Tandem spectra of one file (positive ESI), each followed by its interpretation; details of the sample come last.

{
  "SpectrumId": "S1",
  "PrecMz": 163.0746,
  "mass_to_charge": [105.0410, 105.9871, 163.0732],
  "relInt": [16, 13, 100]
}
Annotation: Ion formula probably C10H11O2+. Possibly formed in the source. Retention 7.9 min.

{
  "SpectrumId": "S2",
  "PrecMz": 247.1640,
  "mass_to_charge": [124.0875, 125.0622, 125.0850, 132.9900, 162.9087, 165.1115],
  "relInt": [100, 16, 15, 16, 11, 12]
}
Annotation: Ion formula probably C12H19N6+. This scan alone may not settle the call. Retention 8.2 min.
Annotated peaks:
- m/z 165.1115 C8H13N4+
- m/z 124.0875 C6H10N3+

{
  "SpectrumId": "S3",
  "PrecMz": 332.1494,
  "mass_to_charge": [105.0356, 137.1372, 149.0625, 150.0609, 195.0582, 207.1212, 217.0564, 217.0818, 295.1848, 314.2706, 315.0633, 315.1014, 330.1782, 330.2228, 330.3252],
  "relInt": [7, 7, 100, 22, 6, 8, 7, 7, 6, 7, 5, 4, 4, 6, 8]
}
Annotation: Ion formula probably C18H22NO5+. This scan alone may not settle the call. Much of the strong signal is not assigned to this ion. Retention 8.2 min.

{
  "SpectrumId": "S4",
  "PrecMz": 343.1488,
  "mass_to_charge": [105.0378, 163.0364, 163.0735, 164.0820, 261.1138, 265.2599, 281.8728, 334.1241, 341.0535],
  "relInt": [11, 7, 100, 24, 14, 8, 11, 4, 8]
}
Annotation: Tentatively Di(propylene glycol) dibenzoate, CC(COCC(C)OC(=O)c1ccccc1)OC(=O)c1ccccc1 (C20H22O5, [M+H]+). This scan alone may not settle the call. Retention 8.3 min.
Annotated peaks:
- m/z 261.1138 C15H17O4+
- m/z 163.0735 C10H11O2+
Structure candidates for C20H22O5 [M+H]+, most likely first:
- Di(propylene glycol) dibenzoate, CC(COCC(C)OC(=O)c1ccccc1)OC(=O)c1ccccc1 58%
- 3-(3-benzoyloxypropoxy)propyl benzoate, O=C(OCCCOCCCOC(=O)c1ccccc1)c1ccccc1 9%
- 2-(2-benzoyloxypropoxy)propyl benzoate, CC(COC(=O)c1ccccc1)OCC(C)OC(=O)c1ccccc1 9%
- something else 24%

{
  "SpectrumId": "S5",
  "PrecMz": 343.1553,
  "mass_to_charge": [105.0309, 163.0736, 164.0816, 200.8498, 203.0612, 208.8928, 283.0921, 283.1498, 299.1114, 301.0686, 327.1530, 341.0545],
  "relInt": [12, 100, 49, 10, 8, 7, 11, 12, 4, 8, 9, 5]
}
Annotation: Tentatively Di(propylene glycol) dibenzoate, CC(COCC(C)OC(=O)c1ccccc1)OC(=O)c1ccccc1 (C20H22O5, [M+H]+). This scan alone may not settle the call. Retention 8.3 min.
Annotated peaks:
- m/z 163.0736 C10H11O2+
Structure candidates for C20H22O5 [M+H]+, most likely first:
- Di(propylene glycol) dibenzoate, CC(COCC(C)OC(=O)c1ccccc1)OC(=O)c1ccccc1 68%
- 3-(3-benzoyloxypropoxy)propyl benzoate, O=C(OCCCOCCCOC(=O)c1ccccc1)c1ccccc1 6%
- 2-(2-benzoyloxypropoxy)propyl benzoate, CC(COC(=O)c1ccccc1)OCC(C)OC(=O)c1ccccc1 5%
- something else 21%

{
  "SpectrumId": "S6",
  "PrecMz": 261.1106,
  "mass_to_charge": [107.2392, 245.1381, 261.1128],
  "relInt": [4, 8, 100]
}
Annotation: Ion formula probably C13H18NaO4+. Another ion of the same compound would help confirm this. Retention 8.3 min.

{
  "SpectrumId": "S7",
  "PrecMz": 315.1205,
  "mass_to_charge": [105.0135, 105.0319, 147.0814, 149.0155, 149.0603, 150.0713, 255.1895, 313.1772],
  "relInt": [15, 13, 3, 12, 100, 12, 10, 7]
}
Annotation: Likely Diethylene glycol dibenzoate, O=C(OCCOCCOC(=O)c1ccccc1)c1ccccc1 (C18H18O5, [M+H]+). Retention 8.4 min.
Annotated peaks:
- m/z 149.0603 C9H9O2+ (*CCOC(=O)c1ccccc1)
- m/z 105.0319 C7H5O+ benzoyl
Structure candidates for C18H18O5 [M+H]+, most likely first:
- Diethylene glycol dibenzoate, O=C(OCCOCCOC(=O)c1ccccc1)c1ccccc1 76%
- something else 24%

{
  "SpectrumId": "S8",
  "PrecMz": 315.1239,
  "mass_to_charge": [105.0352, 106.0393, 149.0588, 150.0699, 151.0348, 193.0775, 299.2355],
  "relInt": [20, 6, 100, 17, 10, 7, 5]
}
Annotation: Likely Diethylene glycol dibenzoate, O=C(OCCOCCOC(=O)c1ccccc1)c1ccccc1 (C18H18O5, [M+H]+). Retention 8.4 min.
Annotated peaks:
- m/z 149.0588 C9H9O2+ (*CCOC(=O)c1ccccc1)
- m/z 105.0352 C7H5O+ benzoyl
Structure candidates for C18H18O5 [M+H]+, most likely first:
- Diethylene glycol dibenzoate, O=C(OCCOCCOC(=O)c1ccccc1)c1ccccc1 88%
- something else 12%

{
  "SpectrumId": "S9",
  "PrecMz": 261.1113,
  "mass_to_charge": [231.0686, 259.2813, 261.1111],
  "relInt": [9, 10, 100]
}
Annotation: Ion formula probably C13H18NaO4+. Another ion of the same compound would help confirm this. Retention 8.5 min.

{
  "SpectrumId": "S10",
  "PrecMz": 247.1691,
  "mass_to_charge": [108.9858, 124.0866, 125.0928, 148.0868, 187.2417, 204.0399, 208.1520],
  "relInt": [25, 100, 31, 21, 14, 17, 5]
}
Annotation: Ion formula probably C16H23O2+. Retention 8.7 min.

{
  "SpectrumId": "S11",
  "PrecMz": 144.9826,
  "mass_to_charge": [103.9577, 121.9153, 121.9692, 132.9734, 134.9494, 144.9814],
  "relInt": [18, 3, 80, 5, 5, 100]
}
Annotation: Likely inorganic or metal-containing ion. Retention 8.8 min.

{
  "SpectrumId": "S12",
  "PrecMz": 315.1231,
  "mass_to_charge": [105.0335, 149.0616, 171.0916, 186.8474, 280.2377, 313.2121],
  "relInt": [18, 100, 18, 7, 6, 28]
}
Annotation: Likely Diethylene glycol dibenzoate, O=C(OCCOCCOC(=O)c1ccccc1)c1ccccc1 (C18H18O5, [M+H]+). Much of the strong signal is not assigned to this ion. Retention 8.9 min.

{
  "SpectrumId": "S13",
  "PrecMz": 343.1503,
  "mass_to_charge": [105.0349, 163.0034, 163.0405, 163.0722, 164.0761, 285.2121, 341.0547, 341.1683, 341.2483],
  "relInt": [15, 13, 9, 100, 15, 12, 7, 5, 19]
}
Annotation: The ion is C20H23O5+. This scan alone may not settle the call. Much of the strong signal is not assigned to this ion. Retention 8.9 min.

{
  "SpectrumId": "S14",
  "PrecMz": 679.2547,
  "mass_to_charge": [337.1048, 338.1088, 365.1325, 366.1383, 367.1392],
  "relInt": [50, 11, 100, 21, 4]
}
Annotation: Candidate ion formulas, none certain: C33H43O15+ (score 0.27, explains 100%); C40H39O10+ (score 0.15, explains 100%). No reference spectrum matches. Retention 9.0 min.

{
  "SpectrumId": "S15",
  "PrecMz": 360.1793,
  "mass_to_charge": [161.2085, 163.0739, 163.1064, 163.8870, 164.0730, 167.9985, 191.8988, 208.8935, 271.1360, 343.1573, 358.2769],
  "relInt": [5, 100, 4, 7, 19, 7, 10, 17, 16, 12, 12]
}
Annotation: Ion formula probably C20H26NO5+. This scan alone may not settle the call. Retention 9.1 min.
Annotated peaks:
- m/z 343.1573 C20H23O5+
- m/z 163.0739 C10H11O2+

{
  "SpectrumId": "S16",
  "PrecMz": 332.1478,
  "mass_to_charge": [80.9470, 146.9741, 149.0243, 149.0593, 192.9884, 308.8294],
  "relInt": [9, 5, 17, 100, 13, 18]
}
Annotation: Ion formula probably C18H22NO5+. Retention 9.1 min.
Annotated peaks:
- m/z 149.0593 C9H9O2+
- m/z 149.0243 C8H5O3+

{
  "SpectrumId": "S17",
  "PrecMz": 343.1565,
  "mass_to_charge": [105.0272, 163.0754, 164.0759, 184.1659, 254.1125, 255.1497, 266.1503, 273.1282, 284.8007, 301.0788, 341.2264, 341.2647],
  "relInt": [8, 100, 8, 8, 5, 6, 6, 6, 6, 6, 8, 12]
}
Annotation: Tentatively Di(propylene glycol) dibenzoate, CC(COCC(C)OC(=O)c1ccccc1)OC(=O)c1ccccc1 (C20H22O5, [M+H]+). Likely class: Benzene and substituted derivatives. This scan alone may not settle the call. Retention 9.1 min.
Annotated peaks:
- m/z 163.0754 C10H11O2+
Structure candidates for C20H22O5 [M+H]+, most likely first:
- Di(propylene glycol) dibenzoate, CC(COCC(C)OC(=O)c1ccccc1)OC(=O)c1ccccc1 56%
- 2-(2-benzoyloxypropoxy)propyl benzoate, CC(COC(=O)c1ccccc1)OCC(C)OC(=O)c1ccccc1 10%
- 3-(3-benzoyloxypropoxy)propyl benzoate, O=C(OCCCOCCCOC(=O)c1ccccc1)c1ccccc1 9%
- 2-(1-benzoyloxypropan-2-yloxy)propyl benzoate, CC(COC(=O)c1ccccc1)OC(C)COC(=O)c1ccccc1 8%
- something else 17%

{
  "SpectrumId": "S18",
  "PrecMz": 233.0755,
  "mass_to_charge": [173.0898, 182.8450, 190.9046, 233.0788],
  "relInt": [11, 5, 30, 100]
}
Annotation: Ion formula probably C11H14NaO4+. Another ion of the same compound would help confirm this. Retention 9.2 min.

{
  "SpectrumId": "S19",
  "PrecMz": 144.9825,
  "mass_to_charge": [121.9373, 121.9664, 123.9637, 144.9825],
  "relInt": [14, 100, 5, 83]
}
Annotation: Ion formula probably C5H2N2NaS+. This scan alone may not settle the call. Much of the strong signal is not assigned to this ion. Retention 9.4 min.

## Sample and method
Acquired on: maXis
Method: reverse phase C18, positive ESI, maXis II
Run type: blank
Title: Postmortem interval prediction using metabolomics - Soil samples during body decomposition
Repository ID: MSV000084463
